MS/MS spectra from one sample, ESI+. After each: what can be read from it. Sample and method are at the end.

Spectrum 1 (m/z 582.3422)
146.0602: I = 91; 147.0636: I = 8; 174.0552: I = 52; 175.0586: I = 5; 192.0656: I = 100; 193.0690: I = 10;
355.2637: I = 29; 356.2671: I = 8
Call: C34H48NO7+; most likely C34H47NO7 as [M+H]+. No structure assigned. Likely class: Steroids and steroid derivatives. A better scan would help confirm this. Eluted at 301 s.
Structure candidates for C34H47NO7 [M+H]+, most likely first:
- CC(CCC(=O)O)C1CCC2C3C(O)CC4CC(OC(=O)CC5C(=O)Nc6ccccc65)CCC4(C)C3CC(O)C12C (in silico) (13%)
- none of these (87%)
Annotated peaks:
- 146.0602 = C9H8NO+
- 174.0552 = C10H8NO2+
- 192.0656 = C10H10NO3+
- 355.2637 = C24H35O2+

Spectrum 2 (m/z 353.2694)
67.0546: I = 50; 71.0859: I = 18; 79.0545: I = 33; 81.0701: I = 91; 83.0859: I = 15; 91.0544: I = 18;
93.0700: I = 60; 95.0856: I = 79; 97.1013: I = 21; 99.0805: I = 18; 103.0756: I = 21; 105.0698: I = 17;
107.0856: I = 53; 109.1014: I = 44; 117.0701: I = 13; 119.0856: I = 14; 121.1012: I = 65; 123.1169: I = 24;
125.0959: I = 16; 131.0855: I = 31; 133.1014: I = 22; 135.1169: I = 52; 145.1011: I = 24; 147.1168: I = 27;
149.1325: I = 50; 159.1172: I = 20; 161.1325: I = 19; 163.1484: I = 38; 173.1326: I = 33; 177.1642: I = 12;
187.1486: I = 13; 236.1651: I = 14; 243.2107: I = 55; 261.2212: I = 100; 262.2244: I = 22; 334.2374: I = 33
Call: Tentatively the lipid MG 18:3 (C21H36O4, [M+H]+). Eluted at 301 s.
Annotated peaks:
- 67.0546 = C5H7+
- 71.0859 = C5H11+
- 79.0545 = C6H7+
- 81.0701 = C6H9+
- 83.0859 = C6H11+
- 91.0544 = C7H7+
- 93.0700 = C7H9+
- 95.0856 = C7H11+
- 97.1013 = C7H13+
- 99.0805 = C6H11O+
- 103.0756 = C5H11O2+
- 105.0698 = C8H9+
- 107.0856 = C8H11+
- 109.1014 = C8H13+
- 117.0701 = C9H9+
- 119.0856 = C9H11+
- 121.1012 = C9H13+
- 123.1169 = C9H15+
- 125.0959 = C8H13O+
- 131.0855 = C10H11+
- 133.1014 = C10H13+
- 135.1169 = C10H15+
- 145.1011 = C11H13+
- 147.1168 = C11H15+
- 149.1325 = C11H17+
- 159.1172 = C12H15+
- 161.1325 = C12H17+
- 163.1484 = C12H19+
- 173.1326 = C13H17+
- 177.1642 = C13H21+
- 187.1486 = C14H19+
- 243.2107 = C18H27+
- 261.2212 = C18H29O+ (C3H8O3 lost)

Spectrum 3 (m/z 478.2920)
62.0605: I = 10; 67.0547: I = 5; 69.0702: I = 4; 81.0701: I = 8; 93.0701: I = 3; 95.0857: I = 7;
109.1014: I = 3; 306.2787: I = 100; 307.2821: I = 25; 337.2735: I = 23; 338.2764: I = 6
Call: [M+H]+ of C23H44NO7P; a weak lead is GP-NAE 18:2, CCCCCC=CCC=CCCCCCCCC(=O)NCCOP(=O)(O)OCC(O)CO or something close to it. Eluted at 303 s.
Structure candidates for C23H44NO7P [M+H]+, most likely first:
- GP-NAE 18:2, CCCCCC=CCC=CCCCCCCCC(=O)NCCOP(=O)(O)OCC(O)CO (56%)
- none of these (44%)
Annotated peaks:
- 62.0605 = C2H8NO+
- 67.0547 = C5H7+
- 69.0702 = C5H9+
- 81.0701 = C6H9+
- 95.0857 = C7H11+
- 306.2787 = C20H36NO+
- 337.2735 = C21H37O3+

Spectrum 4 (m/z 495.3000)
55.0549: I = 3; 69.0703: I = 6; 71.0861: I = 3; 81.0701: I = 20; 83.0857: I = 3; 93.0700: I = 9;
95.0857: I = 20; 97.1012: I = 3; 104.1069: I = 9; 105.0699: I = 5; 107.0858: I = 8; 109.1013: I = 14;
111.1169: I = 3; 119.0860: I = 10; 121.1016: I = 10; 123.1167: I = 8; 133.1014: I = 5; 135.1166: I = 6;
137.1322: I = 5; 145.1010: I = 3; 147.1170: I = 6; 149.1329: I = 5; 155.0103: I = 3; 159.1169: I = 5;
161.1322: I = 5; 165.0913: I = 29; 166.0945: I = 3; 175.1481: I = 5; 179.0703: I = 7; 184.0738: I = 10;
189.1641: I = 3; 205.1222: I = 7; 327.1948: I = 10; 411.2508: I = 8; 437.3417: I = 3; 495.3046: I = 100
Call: Low-mass fragments fit 161.1322 C12H17+, 159.1169 C12H15+, 149.1329 C11H17+, 147.1170 C11H15+, 145.1010 C11H13+, 137.1322 C10H17+, 135.1166 C10H15+, 133.1014 C10H13+, 123.1167 C9H15+, 121.1016 C9H13+, 119.0860 C9H11+, 111.1169 C8H15+, 109.1013 C8H13+, 107.0858 C8H11+, 105.0699 C8H9+, 104.1069 C5H14NO+, 97.1012 C7H13+, 95.0857 C7H11+, 93.0700 C7H9+, 83.0857 C6H11+, 81.0701 C6H9+, 71.0861 C5H11+, 69.0703 C5H9+, 55.0549 C4H7+. Possible markers: 104.1069 (choline). Eluted at 303 s.

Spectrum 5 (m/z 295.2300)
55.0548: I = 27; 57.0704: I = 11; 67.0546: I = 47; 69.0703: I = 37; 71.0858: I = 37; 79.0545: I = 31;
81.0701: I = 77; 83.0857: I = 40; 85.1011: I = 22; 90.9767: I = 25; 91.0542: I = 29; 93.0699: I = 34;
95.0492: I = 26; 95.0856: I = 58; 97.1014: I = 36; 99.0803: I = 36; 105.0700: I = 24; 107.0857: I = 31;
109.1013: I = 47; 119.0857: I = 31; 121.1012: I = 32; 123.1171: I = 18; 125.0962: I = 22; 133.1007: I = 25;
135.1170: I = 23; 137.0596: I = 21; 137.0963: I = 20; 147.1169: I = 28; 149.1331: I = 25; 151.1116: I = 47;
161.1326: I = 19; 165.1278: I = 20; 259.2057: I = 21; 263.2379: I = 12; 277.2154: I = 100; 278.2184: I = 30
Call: Low-mass fragments fit 95.0856 C7H11+, 93.0699 C7H9+, 91.0542 C7H7+, 85.1011 C6H13+, 83.0857 C6H11+, 81.0701 C6H9+, 79.0545 C6H7+, 71.0858 C5H11+, 69.0703 C5H9+, 67.0546 C5H7+, 57.0704 C4H9+, 55.0548 C4H7+. Possible markers: 91.0542 (benzyl or tropylium). Eluted at 303 s.

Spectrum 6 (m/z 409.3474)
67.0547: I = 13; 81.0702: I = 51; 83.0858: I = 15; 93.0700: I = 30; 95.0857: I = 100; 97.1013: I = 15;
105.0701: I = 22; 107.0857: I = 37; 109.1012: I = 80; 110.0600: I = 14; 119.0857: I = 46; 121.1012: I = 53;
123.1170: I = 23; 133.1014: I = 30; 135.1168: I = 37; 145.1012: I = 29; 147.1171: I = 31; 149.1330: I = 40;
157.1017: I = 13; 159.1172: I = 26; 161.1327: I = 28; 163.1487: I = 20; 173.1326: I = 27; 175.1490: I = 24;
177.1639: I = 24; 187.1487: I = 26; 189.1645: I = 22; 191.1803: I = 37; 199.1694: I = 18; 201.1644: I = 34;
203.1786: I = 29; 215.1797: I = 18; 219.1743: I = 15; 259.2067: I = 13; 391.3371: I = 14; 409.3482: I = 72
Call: Composition C29H45O+; not identified further. A better scan would help confirm this. Eluted at 304 s.
Annotated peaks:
- 67.0547 = C5H7+
- 81.0702 = C6H9+
- 83.0858 = C6H11+
- 93.0700 = C7H9+
- 95.0857 = C7H11+
- 97.1013 = C7H13+
- 105.0701 = C8H9+
- 107.0857 = C8H11+
- 109.1012 = C8H13+
- 119.0857 = C9H11+
- 121.1012 = C9H13+
- 123.1170 = C9H15+
- 133.1014 = C10H13+
- 135.1168 = C10H15+
- 145.1012 = C11H13+
- 147.1171 = C11H15+
- 149.1330 = C11H17+
- 157.1017 = C12H13+
- 159.1172 = C12H15+
- 161.1327 = C12H17+
- 163.1487 = C12H19+
- 173.1326 = C13H17+
- 175.1490 = C13H19+
- 177.1639 = C13H21+
- 187.1487 = C14H19+
- 189.1645 = C14H21+
- 191.1803 = C14H23+
- 201.1644 = C15H21+
- 203.1786 = C15H23+
- 215.1797 = C16H23+
- 219.1743 = C15H23O+
- 259.2067 = C18H27O+
- 391.3371 = C29H43+ (H2O lost)
- 409.3482 = precursor

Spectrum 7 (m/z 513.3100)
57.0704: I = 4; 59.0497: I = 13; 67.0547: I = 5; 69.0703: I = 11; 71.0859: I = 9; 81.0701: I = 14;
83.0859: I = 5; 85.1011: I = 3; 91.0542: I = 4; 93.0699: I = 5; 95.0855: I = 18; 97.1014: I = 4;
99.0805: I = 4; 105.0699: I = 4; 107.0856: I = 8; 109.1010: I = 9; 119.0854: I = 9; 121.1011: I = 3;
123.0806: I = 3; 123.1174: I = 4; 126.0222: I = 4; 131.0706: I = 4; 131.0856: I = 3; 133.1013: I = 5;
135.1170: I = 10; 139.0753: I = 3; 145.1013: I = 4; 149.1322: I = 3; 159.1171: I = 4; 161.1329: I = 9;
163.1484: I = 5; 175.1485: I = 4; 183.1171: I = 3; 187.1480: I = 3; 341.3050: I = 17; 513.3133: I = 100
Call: Low-mass fragments fit 163.1484 C12H19+, 161.1329 C12H17+, 159.1171 C12H15+, 149.1322 C11H17+, 145.1013 C11H13+, 135.1170 C10H15+, 133.1013 C10H13+, 131.0856 C10H11+, 123.1174 C9H15+, 121.1011 C9H13+, 119.0854 C9H11+, 109.1010 C8H13+, 107.0856 C8H11+, 105.0699 C8H9+, 97.1014 C7H13+, 95.0855 C7H11+, 93.0699 C7H9+, 91.0542 C7H7+, 85.1011 C6H13+, 83.0859 C6H11+, 81.0701 C6H9+, 71.0859 C5H11+, 69.0703 C5H9+, 67.0547 C5H7+, 59.0497 C3H7O+, 57.0704 C4H9+. Possible markers: 91.0542 (benzyl or tropylium). Eluted at 304 s.

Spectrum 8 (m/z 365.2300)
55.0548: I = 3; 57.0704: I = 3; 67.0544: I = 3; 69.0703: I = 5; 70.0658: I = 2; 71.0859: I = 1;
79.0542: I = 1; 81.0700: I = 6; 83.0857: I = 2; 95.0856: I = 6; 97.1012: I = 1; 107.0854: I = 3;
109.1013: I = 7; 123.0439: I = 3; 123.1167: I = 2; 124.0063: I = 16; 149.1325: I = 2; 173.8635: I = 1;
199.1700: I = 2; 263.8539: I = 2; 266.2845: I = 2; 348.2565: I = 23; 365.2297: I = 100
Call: Ion formula probably C21H33O5+. The call may need more than this one scan. Eluted at 305 s.
Annotated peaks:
- 55.0548 = C4H7+
- 57.0704 = C4H9+
- 67.0544 = C5H7+
- 69.0703 = C5H9+
- 71.0859 = C5H11+
- 79.0542 = C6H7+
- 81.0700 = C6H9+
- 83.0857 = C6H11+
- 95.0856 = C7H11+
- 97.1012 = C7H13+
- 107.0854 = C8H11+
- 109.1013 = C8H13+
- 123.0439 = C7H7O2+
- 123.1167 = C9H15+
- 149.1325 = C11H17+
- 199.1700 = C12H23O2+
- 365.2297 = precursor

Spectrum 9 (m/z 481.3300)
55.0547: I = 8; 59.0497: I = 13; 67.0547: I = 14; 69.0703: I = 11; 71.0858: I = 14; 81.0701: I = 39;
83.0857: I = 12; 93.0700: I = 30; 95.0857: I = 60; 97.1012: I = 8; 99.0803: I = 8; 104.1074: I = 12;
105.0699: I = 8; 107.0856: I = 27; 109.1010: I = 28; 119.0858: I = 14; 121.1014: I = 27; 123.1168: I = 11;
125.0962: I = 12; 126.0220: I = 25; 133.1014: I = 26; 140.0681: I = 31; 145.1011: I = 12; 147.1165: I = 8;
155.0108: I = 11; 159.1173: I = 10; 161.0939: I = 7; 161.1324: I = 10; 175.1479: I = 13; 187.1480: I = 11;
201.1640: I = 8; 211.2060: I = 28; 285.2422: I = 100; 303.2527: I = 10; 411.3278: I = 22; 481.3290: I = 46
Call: Ion formula probably C29H46NaO4+. Likely class: Prenol lipids. Another ion of the same compound would help confirm this. Eluted at 305 s.
Annotated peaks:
- 55.0547 = C4H7+
- 59.0497 = C3H7O+
- 67.0547 = C5H7+
- 69.0703 = C5H9+
- 71.0858 = C5H11+
- 81.0701 = C6H9+
- 83.0857 = C6H11+
- 93.0700 = C7H9+
- 95.0857 = C7H11+
- 97.1012 = C7H13+
- 99.0803 = C6H11O+
- 105.0699 = C8H9+
- 107.0856 = C8H11+
- 109.1010 = C8H13+
- 119.0858 = C9H11+
- 121.1014 = C9H13+
- 123.1168 = C9H15+
- 125.0962 = C8H13O+
- 133.1014 = C10H13+
- 145.1011 = C11H13+
- 147.1165 = C11H15+
- 159.1173 = C12H15+
- 161.0939 = C9H14NaO+
- 161.1324 = C12H17+
- 175.1479 = C13H19+
- 187.1480 = C14H19+
- 201.1640 = C15H21+
- 211.2060 = C14H27O+
- 285.2422 = C17H33O3+
- 303.2527 = C17H35O4+
- 411.3278 = C28H43O2+ (CH3NaO2 lost)
- 481.3290 = precursor

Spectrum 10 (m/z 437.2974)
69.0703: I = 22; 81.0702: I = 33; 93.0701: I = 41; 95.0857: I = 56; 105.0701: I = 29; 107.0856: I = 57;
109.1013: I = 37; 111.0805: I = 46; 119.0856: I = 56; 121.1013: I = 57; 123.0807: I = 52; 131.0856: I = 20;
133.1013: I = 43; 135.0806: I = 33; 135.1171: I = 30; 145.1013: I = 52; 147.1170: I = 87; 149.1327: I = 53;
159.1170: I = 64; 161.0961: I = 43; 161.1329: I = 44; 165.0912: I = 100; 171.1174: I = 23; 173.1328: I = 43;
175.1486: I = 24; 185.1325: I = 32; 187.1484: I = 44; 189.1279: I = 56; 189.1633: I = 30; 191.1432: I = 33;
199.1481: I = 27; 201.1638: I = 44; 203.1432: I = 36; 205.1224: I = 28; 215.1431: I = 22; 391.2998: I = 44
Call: Low-mass fragments fit 173.1328 C13H17+, 171.1174 C13H15+, 161.1329 C12H17+, 159.1170 C12H15+, 149.1327 C11H17+, 147.1170 C11H15+, 145.1013 C11H13+, 135.1171 C10H15+, 133.1013 C10H13+, 131.0856 C10H11+, 121.1013 C9H13+, 119.0856 C9H11+, 109.1013 C8H13+, 107.0856 C8H11+, 105.0701 C8H9+, 95.0857 C7H11+, 93.0701 C7H9+, 81.0702 C6H9+, 69.0703 C5H9+. Eluted at 306 s.

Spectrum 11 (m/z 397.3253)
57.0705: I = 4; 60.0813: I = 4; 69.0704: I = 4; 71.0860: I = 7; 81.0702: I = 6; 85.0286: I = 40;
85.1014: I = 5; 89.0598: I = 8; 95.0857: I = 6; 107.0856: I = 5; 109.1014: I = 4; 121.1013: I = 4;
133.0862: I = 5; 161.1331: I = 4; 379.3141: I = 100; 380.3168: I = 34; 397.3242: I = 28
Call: Mass differences fit H2O to 379.3141. Low-mass fragments fit 95.0857 C7H11+, 89.0598 C4H9O2+, 85.0286 C4H5O2+, 81.0702 C6H9+, 71.0860 C5H11+. Possible markers: 85.0286 (the acylcarnitine marker). Eluted at 306 s.

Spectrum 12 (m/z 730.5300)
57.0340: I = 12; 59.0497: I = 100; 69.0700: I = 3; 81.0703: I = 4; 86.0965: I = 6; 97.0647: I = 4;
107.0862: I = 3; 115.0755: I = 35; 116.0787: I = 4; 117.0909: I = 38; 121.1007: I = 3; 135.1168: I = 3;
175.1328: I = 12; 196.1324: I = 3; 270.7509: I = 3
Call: Ion formula probably C36H76NO13+. Eluted at 306 s.
Structure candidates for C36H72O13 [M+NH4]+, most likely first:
- CC(O)COC(C)COC(C)COC(C)COC(C)COC(C)COC(C)COC(C)COC(C)COC(C)COC(C)COCC1CO1 (in silico) (12%)
- none of these (88%)
Annotated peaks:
- 57.0340 = C3H5O+
- 59.0497 = C3H7O+
- 81.0703 = C6H9+
- 97.0647 = C6H9O+
- 115.0755 = C6H11O2+
- 117.0909 = C6H13O2+
- 175.1328 = C9H19O3+

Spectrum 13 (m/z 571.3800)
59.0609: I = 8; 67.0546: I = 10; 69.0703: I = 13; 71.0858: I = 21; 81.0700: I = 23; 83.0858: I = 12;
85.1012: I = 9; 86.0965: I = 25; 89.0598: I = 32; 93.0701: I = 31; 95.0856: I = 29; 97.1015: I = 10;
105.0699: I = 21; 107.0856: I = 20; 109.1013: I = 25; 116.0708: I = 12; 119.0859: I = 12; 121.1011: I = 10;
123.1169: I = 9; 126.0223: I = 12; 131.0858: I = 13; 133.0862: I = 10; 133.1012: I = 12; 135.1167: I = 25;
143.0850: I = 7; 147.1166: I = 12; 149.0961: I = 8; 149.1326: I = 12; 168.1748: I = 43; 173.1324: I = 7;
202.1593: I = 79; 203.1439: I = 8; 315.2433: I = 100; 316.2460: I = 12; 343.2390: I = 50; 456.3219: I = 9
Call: Low-mass fragments fit 173.1324 C13H17+, 168.1748 C11H22N+, 149.1326 C11H17+, 147.1166 C11H15+, 135.1167 C10H15+, 133.1012 C10H13+, 131.0858 C10H11+, 123.1169 C9H15+, 121.1011 C9H13+, 119.0859 C9H11+, 116.0708 C5H10NO2+, 109.1013 C8H13+, 107.0856 C8H11+, 105.0699 C8H9+, 97.1015 C7H13+, 95.0856 C7H11+, 93.0701 C7H9+, 89.0598 C4H9O2+, 86.0965 C5H12N+, 85.1012 C6H13+, 83.0858 C6H11+, 81.0700 C6H9+, 71.0858 C5H11+, 69.0703 C5H9+, 67.0546 C5H7+, 59.0609 C2H7N2+. Possible markers: 89.0598 (polyethylene glycol unit), 86.0965 (leucine or isoleucine immonium). Eluted at 307 s.

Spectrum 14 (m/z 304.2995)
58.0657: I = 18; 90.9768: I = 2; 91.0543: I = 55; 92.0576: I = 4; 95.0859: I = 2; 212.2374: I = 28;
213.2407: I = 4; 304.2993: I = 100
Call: [M]+ of C21H38N; probably Benzododecinium, CCCCCCCCCCCC[N+](C)(C)Cc1ccccc1 or a near isomer. Likely class: Benzene and substituted derivatives. Eluted at 307 s.
Structure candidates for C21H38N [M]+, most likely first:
- Benzododecinium, CCCCCCCCCCCC[N+](C)(C)Cc1ccccc1 (80%)
- none of these (20%)
Annotated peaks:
- 58.0657 = C3H8N+
- 91.0543 = C7H7+
- 212.2374 = C14H30N+ (C7H8 lost)
- 304.2993 = precursor

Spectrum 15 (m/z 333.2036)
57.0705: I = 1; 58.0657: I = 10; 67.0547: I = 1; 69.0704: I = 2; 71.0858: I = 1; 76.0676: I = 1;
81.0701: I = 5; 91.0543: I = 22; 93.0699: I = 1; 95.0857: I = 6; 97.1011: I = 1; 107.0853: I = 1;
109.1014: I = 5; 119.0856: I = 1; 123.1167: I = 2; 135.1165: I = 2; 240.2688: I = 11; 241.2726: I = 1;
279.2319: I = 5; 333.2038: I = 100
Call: C18H30NaO4+; most likely C18H30O4 as [M+Na]+. No structure assigned. Eluted at 307 s.
Annotated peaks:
- 57.0705 = C4H9+
- 67.0547 = C5H7+
- 69.0704 = C5H9+
- 71.0858 = C5H11+
- 81.0701 = C6H9+
- 91.0543 = C7H7+
- 93.0699 = C7H9+
- 95.0857 = C7H11+
- 97.1011 = C7H13+
- 107.0853 = C8H11+
- 109.1014 = C8H13+
- 119.0856 = C9H11+
- 123.1167 = C9H15+
- 135.1165 = C10H15+
- 333.2038 = precursor

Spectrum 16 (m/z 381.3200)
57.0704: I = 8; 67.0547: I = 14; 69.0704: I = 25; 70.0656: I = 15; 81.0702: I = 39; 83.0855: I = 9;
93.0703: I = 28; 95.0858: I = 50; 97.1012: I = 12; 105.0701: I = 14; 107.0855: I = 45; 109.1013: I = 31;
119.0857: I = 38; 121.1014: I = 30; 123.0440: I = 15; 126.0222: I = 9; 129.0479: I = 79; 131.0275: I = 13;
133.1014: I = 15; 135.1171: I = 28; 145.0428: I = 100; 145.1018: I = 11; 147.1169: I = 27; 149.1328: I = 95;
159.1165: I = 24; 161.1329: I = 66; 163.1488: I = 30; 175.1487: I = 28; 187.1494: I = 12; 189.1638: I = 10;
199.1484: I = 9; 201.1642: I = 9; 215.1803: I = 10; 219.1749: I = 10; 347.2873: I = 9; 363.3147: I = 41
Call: Low-mass fragments fit 163.1488 C12H19+, 161.1329 C12H17+, 159.1165 C12H15+, 149.1328 C11H17+, 147.1169 C11H15+, 145.1018 C11H13+, 135.1171 C10H15+, 133.1014 C10H13+, 121.1014 C9H13+, 119.0857 C9H11+, 109.1013 C8H13+, 107.0855 C8H11+, 105.0701 C8H9+, 97.1012 C7H13+, 95.0858 C7H11+, 93.0703 C7H9+, 83.0855 C6H11+, 81.0702 C6H9+, 70.0656 C4H8N+, 69.0704 C5H9+, 67.0547 C5H7+, 57.0704 C4H9+. Possible markers: 70.0656 (proline immonium). Eluted at 308 s.

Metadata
Source: Mus musculus
Acquired on: Q Exactive
Study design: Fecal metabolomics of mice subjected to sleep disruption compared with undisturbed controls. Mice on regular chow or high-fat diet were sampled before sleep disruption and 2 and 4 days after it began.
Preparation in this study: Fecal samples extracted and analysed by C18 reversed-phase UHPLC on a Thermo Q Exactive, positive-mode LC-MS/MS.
Strain: C57BL/6N
Treatment: control (no sleep disruption)
Latitude and longitude as deposited: 42.06 N, 87.67 W
Method: C18 RP UHPLC, Q Exactive, positive mode
Material: feces
Time: day 4 of sleep disruption
Medium: regular chow diet
Title: ONR MouseStudy
Tags: Sleep Disruption
